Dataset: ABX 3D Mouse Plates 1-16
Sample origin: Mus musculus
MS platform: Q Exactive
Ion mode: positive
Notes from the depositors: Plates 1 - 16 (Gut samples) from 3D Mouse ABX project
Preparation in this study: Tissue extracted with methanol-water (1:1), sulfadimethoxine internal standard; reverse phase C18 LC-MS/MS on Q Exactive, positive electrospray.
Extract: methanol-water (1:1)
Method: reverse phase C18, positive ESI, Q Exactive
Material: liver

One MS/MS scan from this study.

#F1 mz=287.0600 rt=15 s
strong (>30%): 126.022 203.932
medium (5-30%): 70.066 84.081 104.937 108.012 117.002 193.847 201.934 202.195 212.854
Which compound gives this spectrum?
Low-mass fragments fit 84.081 C5H10N+, 70.066 C4H8N+.
